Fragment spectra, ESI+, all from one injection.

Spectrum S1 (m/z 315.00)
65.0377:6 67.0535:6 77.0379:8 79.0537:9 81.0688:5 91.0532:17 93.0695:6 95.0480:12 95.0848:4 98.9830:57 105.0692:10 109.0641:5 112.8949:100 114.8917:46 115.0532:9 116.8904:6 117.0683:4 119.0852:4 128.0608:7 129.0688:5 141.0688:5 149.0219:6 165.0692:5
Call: Likely inorganic or metal-containing ion. A better scan would help confirm this. It comes off at 2.9 min.

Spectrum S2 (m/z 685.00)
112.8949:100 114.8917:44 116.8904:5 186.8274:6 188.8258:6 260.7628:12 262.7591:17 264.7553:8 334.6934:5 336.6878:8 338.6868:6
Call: Likely inorganic or metal-containing ion. It comes off at 2.9 min.

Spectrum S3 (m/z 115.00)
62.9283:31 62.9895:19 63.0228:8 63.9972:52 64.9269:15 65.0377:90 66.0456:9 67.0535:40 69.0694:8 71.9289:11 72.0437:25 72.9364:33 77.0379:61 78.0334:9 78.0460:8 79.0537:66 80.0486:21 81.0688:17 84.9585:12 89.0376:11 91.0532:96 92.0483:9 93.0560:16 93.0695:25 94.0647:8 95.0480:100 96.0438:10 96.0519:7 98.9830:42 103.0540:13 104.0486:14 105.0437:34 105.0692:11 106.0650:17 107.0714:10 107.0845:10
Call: No confident formula. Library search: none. It comes off at 2.9 min.

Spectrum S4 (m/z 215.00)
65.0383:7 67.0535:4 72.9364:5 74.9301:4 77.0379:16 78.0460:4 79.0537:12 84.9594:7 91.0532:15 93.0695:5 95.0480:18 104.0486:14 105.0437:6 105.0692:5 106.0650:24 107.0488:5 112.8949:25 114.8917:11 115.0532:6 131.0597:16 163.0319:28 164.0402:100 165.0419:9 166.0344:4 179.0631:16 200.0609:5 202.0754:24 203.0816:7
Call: Low-mass fragments fit 107.0488 C7H7O+, 65.0383 C5H5+. No confident formula. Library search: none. It comes off at 2.9 min.

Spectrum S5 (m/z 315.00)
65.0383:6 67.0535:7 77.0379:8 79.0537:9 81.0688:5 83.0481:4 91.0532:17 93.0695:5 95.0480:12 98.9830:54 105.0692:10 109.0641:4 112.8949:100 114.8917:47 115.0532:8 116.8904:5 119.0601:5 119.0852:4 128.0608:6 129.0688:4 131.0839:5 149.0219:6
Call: Likely inorganic or metal-containing ion. A better scan would help confirm this. It comes off at 2.9 min.

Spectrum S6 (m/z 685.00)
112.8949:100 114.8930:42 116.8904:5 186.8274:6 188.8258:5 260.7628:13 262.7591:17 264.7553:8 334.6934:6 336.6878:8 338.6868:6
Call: Likely inorganic or metal-containing ion. It comes off at 2.9 min.

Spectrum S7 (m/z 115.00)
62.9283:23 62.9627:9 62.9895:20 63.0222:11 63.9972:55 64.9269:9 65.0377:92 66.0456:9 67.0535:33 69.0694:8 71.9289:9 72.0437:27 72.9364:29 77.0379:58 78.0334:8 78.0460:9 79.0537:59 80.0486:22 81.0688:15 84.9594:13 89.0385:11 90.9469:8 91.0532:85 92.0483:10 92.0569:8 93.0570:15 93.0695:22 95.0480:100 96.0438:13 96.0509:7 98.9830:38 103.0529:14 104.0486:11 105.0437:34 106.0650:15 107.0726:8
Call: No confident formula. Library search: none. It comes off at 2.9 min.

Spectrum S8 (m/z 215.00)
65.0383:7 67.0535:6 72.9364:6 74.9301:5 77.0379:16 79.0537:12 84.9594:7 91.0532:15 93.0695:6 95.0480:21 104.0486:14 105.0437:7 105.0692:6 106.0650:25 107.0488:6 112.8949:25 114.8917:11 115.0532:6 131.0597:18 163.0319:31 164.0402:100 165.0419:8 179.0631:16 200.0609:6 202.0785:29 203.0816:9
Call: Low-mass fragments fit 107.0488 C7H7O+, 65.0383 C5H5+. No confident formula. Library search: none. It comes off at 2.9 min.

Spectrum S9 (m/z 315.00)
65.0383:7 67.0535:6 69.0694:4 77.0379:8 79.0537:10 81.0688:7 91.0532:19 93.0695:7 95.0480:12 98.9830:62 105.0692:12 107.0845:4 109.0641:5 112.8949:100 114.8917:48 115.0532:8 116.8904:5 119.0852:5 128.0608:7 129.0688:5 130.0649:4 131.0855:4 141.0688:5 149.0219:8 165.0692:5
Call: Likely inorganic or metal-containing ion. A better scan would help confirm this. It comes off at 2.9 min.

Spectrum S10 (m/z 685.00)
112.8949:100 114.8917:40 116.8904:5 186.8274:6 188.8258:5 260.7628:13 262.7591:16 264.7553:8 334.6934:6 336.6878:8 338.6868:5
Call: Likely inorganic or metal-containing ion. It comes off at 2.9 min.

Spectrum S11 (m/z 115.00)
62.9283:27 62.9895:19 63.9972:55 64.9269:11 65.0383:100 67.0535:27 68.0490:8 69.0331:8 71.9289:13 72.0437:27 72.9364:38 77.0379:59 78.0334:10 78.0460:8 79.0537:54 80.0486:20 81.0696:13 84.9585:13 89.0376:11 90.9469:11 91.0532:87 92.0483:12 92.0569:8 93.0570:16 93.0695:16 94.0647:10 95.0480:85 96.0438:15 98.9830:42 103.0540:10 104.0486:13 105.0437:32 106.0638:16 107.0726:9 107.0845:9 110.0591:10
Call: No confident formula. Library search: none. It comes off at 2.9 min.

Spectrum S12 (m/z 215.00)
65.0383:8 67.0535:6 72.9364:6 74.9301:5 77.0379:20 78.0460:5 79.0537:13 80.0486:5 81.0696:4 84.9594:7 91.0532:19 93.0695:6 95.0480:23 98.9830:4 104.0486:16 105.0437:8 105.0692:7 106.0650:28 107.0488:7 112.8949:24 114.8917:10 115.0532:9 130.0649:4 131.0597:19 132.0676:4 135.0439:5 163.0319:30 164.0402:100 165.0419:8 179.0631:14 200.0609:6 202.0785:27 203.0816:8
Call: Low-mass fragments fit 107.0488 C7H7O+, 65.0383 C5H5+. No confident formula. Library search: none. It comes off at 2.9 min.

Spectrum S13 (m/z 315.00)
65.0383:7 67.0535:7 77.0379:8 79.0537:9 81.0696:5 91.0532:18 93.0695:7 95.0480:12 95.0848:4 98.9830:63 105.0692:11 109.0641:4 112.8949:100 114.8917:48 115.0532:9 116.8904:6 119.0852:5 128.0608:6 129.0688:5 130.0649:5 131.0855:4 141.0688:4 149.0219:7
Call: Likely inorganic or metal-containing ion. A better scan would help confirm this. It comes off at 2.9 min.

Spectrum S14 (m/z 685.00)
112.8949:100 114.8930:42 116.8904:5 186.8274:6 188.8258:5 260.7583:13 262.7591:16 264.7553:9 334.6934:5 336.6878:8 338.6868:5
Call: Likely inorganic or metal-containing ion. It comes off at 2.9 min.

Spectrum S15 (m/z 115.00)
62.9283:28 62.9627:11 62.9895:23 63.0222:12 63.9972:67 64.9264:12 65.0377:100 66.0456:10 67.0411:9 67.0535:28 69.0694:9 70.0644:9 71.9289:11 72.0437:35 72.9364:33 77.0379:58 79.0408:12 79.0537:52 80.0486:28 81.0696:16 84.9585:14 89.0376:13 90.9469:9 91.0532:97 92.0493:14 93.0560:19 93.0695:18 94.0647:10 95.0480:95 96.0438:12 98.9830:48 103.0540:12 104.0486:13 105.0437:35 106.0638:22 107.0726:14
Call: No confident formula. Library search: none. It comes off at 2.9 min.

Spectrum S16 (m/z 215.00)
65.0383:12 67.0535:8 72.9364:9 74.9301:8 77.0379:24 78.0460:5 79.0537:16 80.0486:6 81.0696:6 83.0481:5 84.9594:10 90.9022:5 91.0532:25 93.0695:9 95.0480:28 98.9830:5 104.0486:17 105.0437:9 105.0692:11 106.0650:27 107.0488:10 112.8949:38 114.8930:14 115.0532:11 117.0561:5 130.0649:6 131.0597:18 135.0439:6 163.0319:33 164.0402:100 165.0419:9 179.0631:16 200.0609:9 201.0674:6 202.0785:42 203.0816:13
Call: Low-mass fragments fit 107.0488 C7H7O+, 65.0383 C5H5+. No confident formula. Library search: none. It comes off at 2.9 min.

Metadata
Species named by the depositors: Water
Material: river water passive sampler extract
Method: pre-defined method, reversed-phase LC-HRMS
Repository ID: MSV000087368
